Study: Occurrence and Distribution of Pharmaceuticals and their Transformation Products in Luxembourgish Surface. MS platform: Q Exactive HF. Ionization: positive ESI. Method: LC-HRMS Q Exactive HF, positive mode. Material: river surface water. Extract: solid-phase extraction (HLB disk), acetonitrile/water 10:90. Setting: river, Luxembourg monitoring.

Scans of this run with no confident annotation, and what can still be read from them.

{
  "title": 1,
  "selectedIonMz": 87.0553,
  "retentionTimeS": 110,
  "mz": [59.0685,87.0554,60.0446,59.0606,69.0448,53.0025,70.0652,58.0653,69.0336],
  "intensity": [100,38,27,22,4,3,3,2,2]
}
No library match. Formula: undetermined. Mass differences fit HCN to 60.0446, CO to 59.0606. By mass alone: 60.0446 C2H6NO+, 59.0606 C2H7N2+.

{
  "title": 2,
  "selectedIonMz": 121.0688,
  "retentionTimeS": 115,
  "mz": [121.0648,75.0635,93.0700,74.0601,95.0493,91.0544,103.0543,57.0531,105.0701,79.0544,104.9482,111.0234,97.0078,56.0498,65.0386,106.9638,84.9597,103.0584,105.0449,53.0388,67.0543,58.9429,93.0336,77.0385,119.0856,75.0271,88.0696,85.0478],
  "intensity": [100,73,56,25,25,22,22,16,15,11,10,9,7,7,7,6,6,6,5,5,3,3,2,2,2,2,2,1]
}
The ion is C4H10NO3+. The selected precursor is its M+1 isotope peak.

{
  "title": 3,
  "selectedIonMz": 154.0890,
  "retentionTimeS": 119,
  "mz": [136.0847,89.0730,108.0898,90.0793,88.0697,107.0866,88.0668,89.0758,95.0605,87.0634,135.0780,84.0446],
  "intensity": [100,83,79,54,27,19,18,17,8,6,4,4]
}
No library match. Formula: undetermined. By mass alone: 107.0866 C8H11+.

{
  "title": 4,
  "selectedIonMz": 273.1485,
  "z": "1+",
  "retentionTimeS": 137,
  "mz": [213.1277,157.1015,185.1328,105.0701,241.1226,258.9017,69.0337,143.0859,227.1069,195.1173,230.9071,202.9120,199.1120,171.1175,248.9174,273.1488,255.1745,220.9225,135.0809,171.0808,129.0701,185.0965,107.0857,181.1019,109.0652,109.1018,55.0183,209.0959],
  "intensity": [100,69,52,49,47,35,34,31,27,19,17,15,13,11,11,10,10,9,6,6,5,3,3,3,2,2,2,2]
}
Ion formula probably C17H21O3+. Estimated probability 0.80.
Assigned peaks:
  273.1488: C17H21O3+ precursor
  241.1226: C16H17O2+ (CH4O lost)
  227.1069: C15H15O2+ (C2H6O lost)
  213.1277: C15H17O+ (C2H4O2 lost)
  199.1120: C14H15O+ (C3H6O2 lost)
  195.1173: C15H15+ (C2H6O3 lost)
  185.1328: C14H17+ (C3H4O3 lost)
  171.1175: C13H15+ (C4H6O3 lost)
  171.0808: C12H11O+ (C5H10O2 lost)
  157.1015: C12H13+ (C5H8O3 lost)
  143.0859: C11H11+ (C6H10O3 lost)
  135.0809: C9H11O+ (C8H10O2 lost)
  129.0701: C10H9+ (C7H12O3 lost)
  105.0701: C8H9+ (C9H12O3 lost)
  69.0337: C4H5O+

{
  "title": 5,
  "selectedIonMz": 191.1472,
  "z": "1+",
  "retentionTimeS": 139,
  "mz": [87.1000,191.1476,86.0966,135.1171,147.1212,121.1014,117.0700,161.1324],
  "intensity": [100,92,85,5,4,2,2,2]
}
The ion is C9H20NO3+. The selected precursor is its M+1 isotope peak.

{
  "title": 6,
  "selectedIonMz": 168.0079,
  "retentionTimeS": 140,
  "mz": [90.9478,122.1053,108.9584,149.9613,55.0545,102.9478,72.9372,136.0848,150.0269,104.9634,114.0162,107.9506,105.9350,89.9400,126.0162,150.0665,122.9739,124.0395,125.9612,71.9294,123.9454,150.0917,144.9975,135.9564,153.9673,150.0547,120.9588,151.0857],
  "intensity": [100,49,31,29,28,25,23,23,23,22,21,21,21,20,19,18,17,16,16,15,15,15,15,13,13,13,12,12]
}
Reads as inorganic or metal-containing ion. Estimated probability 0.80.

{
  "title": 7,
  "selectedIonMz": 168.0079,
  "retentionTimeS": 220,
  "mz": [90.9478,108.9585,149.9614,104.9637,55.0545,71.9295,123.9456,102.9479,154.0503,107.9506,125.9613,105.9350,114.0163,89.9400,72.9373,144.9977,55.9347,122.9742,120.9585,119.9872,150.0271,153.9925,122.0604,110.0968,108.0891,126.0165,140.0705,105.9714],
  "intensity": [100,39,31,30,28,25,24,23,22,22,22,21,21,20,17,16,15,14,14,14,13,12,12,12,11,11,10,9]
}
Reads as inorganic or metal-containing ion. Estimated probability 0.80.

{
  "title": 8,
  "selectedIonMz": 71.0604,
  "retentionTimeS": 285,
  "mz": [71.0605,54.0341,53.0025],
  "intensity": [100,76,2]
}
[M+H]+ of C3H6N2; a weak lead is Aminopropionitrile, N#CCCN or something close to it. Likely class: Organonitrogen compounds. Estimated probability 0.51.
Possible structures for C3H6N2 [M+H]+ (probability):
  Aminopropionitrile, N#CCCN: 0.48
  not listed: 0.52
Assigned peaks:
  71.0605: C3H7N2+ precursor
  54.0341: C3H4N+ (NH3 lost)

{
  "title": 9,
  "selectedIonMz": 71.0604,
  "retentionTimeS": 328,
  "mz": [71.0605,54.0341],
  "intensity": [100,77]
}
[M+H]+ of C3H6N2; a weak lead is Aminopropionitrile, N#CCCN or something close to it. Likely class: Organonitrogen compounds. Estimated probability 0.51.
Possible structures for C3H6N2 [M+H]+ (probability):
  Aminopropionitrile, N#CCCN: 0.48
  not listed: 0.52
Assigned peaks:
  71.0605: C3H7N2+ precursor
  54.0341: C3H4N+ (NH3 lost)

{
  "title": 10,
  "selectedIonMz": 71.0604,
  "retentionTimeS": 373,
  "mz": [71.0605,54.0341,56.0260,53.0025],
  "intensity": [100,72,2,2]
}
[M+H]+ of C3H6N2; a weak lead is Aminopropionitrile, N#CCCN or something close to it. Likely class: Organonitrogen compounds. Estimated probability 0.51.
Possible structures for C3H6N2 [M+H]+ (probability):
  Aminopropionitrile, N#CCCN: 0.48
  not listed: 0.52
Assigned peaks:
  71.0605: C3H7N2+ precursor
  54.0341: C3H4N+ (NH3 lost)

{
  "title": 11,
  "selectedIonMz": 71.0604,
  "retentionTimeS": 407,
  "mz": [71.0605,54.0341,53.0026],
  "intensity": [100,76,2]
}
[M+H]+ of C3H6N2; a weak lead is Aminopropionitrile, N#CCCN or something close to it. Likely class: Organonitrogen compounds. Estimated probability 0.51.
Possible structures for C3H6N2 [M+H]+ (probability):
  Aminopropionitrile, N#CCCN: 0.48
  not listed: 0.52
Assigned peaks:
  71.0605: C3H7N2+ precursor
  54.0341: C3H4N+ (NH3 lost)

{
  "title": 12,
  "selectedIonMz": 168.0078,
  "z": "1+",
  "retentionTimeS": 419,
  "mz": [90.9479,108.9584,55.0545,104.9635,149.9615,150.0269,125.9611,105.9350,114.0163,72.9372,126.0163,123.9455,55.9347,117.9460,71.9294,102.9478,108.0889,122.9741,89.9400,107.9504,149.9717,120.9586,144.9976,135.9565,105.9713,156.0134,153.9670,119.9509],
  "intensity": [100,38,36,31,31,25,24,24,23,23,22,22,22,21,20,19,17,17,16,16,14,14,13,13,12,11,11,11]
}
Reads as inorganic or metal-containing ion. Estimated probability 0.80.

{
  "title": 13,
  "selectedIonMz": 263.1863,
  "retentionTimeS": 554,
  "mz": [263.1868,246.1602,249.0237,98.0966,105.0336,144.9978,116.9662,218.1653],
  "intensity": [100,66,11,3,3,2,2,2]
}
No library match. Formula candidates: C14H23N4O+ (57% of fragment height). Top candidate: [M+H]+ of C14H22N4O. Assuming C14H23N4O+: peaks explained: 246.1602 C14H20N3O+, 105.0336 C7H5O+, 98.0966 C6H12N+. Mass differences fit NH3 to 246.1602.

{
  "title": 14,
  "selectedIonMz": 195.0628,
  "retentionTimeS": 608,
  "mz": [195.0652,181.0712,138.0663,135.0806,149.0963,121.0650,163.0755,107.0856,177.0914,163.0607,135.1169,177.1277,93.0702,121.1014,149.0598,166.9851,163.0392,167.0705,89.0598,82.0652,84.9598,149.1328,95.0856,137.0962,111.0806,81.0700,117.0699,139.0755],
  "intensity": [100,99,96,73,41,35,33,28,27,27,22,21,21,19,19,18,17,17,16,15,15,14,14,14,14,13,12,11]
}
Ion formula probably C8H12NaO4+. Another ion of the same compound would help confirm this.

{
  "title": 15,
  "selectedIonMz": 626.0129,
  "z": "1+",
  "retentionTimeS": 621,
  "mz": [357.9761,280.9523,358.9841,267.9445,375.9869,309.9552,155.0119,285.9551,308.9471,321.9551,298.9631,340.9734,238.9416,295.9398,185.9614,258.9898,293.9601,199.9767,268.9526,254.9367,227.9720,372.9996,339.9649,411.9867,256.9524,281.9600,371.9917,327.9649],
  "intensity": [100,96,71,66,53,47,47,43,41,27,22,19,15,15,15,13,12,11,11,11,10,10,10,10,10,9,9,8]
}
Reads as inorganic or metal-containing ion. Estimated probability 0.80.

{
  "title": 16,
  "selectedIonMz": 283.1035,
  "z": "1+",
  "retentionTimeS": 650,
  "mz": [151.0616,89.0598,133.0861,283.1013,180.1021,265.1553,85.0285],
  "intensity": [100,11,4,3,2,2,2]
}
Likely formula C11H14N4O5 ([M+H]+, ion C11H15N4O5+). Estimated probability 0.79.
Assigned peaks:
  283.1013: C11H15N4O5+ precursor
  151.0616: C6H7N4O+ (C5H8O4 lost)
  89.0598: C4H9O2+ (C7H6N4O3 lost)

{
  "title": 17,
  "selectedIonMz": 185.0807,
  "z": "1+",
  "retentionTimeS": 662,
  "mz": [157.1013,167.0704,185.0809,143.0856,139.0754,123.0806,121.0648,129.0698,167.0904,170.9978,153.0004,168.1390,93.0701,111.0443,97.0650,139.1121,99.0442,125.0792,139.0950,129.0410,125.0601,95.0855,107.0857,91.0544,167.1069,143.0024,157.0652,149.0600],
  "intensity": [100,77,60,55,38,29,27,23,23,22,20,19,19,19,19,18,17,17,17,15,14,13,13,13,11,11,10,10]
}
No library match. Formula: undetermined. Mass differences fit H2O to 167.0704, CH2O2 to 139.0754, C2H4O2 to 125.0601, CH2O2 + H2O to 121.0648. By mass alone: 107.0857 C8H11+, 95.0855 C7H11+, 93.0701 C7H9+, 91.0544 C7H7+.

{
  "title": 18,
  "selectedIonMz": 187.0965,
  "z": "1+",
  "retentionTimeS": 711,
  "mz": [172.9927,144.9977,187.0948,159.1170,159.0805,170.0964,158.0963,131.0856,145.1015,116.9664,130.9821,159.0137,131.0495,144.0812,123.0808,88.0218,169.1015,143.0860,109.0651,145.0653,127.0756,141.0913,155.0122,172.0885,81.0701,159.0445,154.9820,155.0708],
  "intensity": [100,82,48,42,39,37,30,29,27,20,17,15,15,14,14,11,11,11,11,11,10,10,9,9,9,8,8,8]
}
Ion formula probably C9H15O4+.

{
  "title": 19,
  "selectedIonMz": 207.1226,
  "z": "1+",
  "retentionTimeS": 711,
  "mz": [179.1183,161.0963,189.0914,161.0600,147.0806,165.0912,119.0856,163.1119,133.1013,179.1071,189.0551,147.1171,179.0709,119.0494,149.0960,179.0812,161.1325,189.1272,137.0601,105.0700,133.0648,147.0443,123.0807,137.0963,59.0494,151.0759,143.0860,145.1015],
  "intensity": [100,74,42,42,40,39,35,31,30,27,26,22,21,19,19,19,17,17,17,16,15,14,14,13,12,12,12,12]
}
Ion formula probably C9H19O5+. Another ion of the same compound would help confirm this.
